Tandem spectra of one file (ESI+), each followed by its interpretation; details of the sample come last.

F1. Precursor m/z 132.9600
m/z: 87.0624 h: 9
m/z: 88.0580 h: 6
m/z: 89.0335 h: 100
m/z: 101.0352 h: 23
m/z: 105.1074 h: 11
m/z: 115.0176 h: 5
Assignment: Reads as inorganic or metal-containing ion. This scan alone may not settle the call. Estimated probability 0.78. RT = 6 s

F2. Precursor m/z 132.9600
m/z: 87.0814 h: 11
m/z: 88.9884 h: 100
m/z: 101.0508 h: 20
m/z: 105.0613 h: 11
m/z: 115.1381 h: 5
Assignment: Reads as inorganic or metal-containing ion. This scan alone may not settle the call. Estimated probability 0.78. RT = 7 s

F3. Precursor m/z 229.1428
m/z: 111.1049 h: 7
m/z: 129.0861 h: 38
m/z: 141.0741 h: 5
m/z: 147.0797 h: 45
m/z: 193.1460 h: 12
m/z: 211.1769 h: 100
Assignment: Best ion formula, uncertain: C12H21O4+. This scan alone may not settle the call. Much of the strong signal is not assigned to this ion. RT = 8 s

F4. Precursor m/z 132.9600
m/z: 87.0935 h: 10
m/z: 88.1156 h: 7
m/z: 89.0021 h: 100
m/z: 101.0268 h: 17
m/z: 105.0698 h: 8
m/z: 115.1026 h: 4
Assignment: Reads as inorganic or metal-containing ion. This scan alone may not settle the call. Estimated probability 0.78. RT = 9 s

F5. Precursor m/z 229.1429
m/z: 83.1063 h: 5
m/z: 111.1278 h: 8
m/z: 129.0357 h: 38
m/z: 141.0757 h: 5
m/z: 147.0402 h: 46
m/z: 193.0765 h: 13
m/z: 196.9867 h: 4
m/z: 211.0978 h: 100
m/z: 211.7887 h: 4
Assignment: Best ion formula, uncertain: C12H21O4+. This scan alone may not settle the call. Much of the strong signal is not assigned to this ion. RT = 9 s

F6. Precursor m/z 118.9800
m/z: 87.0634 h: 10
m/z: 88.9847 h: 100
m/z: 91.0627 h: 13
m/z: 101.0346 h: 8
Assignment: Reads as inorganic or metal-containing ion. This scan alone may not settle the call. Estimated probability 0.78. RT = 9 s

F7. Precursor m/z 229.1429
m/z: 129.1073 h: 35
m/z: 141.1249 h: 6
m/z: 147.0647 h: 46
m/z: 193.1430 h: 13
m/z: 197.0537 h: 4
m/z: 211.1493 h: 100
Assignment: The ion is C12H21O4+. This scan alone may not settle the call. Much of the strong signal is not assigned to this ion. RT = 10 s

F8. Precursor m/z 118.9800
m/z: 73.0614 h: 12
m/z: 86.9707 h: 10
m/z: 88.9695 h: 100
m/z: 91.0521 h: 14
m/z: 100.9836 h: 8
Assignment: Reads as inorganic or metal-containing ion. This scan alone may not settle the call. Estimated probability 0.78. RT = 10 s

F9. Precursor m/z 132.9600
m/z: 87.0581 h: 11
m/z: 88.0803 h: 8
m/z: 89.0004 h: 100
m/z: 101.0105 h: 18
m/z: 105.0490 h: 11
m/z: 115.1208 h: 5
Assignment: Reads as inorganic or metal-containing ion. This scan alone may not settle the call. Estimated probability 0.78. RT = 11 s

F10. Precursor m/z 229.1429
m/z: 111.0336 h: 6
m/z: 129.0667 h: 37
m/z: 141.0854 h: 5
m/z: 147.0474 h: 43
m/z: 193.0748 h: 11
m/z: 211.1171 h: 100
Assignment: Best ion formula, uncertain: C12H21O4+. This scan alone may not settle the call. Much of the strong signal is not assigned to this ion. RT = 11 s

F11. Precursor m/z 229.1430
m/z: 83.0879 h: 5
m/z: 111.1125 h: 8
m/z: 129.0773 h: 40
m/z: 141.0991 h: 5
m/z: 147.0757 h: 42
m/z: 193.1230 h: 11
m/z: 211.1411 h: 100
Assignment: Best ion formula, uncertain: C12H21O4+. This scan alone may not settle the call. Much of the strong signal is not assigned to this ion. RT = 12 s

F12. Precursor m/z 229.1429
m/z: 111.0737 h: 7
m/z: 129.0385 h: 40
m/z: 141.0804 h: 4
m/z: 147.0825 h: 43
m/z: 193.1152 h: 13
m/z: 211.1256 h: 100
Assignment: Best ion formula, uncertain: C12H21O4+. This scan alone may not settle the call. Much of the strong signal is not assigned to this ion. RT = 13 s

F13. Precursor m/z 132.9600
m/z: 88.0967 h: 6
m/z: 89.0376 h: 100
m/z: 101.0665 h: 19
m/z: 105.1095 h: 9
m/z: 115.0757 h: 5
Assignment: Reads as inorganic or metal-containing ion. This scan alone may not settle the call. Estimated probability 0.78. RT = 14 s

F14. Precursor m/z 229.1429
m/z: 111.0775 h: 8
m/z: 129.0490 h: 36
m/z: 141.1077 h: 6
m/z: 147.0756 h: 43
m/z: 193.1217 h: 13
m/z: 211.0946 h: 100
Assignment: Best ion formula, uncertain: C12H21O4+. This scan alone may not settle the call. Much of the strong signal is not assigned to this ion. RT = 14 s

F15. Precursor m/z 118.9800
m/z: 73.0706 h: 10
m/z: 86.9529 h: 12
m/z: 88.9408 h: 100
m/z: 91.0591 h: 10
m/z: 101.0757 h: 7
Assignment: Reads as inorganic or metal-containing ion. Estimated probability 0.80. RT = 15 s

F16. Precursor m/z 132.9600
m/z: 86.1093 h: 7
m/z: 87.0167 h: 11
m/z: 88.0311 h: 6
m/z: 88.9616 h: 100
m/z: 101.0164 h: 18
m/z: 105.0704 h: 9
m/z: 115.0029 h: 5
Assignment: Reads as inorganic or metal-containing ion. This scan alone may not settle the call. Estimated probability 0.78. RT = 15 s

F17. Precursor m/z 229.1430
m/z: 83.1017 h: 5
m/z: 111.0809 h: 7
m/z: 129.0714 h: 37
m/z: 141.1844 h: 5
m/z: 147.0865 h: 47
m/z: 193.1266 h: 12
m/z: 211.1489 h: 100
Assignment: The ion is C12H21O4+. This scan alone may not settle the call. Much of the strong signal is not assigned to this ion. RT = 15 s

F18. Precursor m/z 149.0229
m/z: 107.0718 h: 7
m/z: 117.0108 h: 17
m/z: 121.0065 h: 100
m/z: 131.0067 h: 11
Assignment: Best ion formula, uncertain: C8H5O3+. This scan alone may not settle the call. Much of the strong signal is not assigned to this ion. RT = 16 s

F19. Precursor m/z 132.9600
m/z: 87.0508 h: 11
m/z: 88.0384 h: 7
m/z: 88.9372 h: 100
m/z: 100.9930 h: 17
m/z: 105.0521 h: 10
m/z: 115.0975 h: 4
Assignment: Reads as inorganic or metal-containing ion. This scan alone may not settle the call. Estimated probability 0.78. RT = 16 s

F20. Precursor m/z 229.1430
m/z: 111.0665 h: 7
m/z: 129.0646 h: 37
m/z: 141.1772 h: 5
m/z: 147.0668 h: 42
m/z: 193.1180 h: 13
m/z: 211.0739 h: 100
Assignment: Best ion formula, uncertain: C12H21O4+. This scan alone may not settle the call. Much of the strong signal is not assigned to this ion. RT = 16 s

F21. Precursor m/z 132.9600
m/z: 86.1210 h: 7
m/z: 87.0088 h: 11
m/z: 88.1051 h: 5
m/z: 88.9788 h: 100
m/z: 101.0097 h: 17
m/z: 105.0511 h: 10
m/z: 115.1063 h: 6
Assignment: Reads as inorganic or metal-containing ion. This scan alone may not settle the call. Estimated probability 0.78. RT = 17 s

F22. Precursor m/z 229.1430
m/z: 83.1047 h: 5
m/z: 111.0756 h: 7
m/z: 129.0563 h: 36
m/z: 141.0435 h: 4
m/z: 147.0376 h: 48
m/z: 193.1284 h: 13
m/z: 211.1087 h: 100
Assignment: Best ion formula, uncertain: C12H21O4+. This scan alone may not settle the call. Much of the strong signal is not assigned to this ion. RT = 18 s

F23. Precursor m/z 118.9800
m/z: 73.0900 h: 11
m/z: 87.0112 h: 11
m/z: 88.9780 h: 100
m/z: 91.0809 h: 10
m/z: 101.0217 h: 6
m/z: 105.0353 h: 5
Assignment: Reads as inorganic or metal-containing ion. This scan alone may not settle the call. Estimated probability 0.78. RT = 18 s

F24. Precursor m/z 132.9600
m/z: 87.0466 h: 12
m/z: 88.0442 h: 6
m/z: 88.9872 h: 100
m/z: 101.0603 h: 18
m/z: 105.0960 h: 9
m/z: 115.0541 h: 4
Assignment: Reads as inorganic or metal-containing ion. This scan alone may not settle the call. Estimated probability 0.78. RT = 19 s

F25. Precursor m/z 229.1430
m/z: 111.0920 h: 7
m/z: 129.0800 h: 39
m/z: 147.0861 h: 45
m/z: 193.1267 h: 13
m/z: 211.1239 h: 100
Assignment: Best ion formula, uncertain: C12H21O4+. This scan alone may not settle the call. Much of the strong signal is not assigned to this ion. RT = 19 s

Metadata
Source: Homo sapiens
Acquired on: LTQ Orbitrap Velos (Thermo Scientific)
Material: maternal plasma
Data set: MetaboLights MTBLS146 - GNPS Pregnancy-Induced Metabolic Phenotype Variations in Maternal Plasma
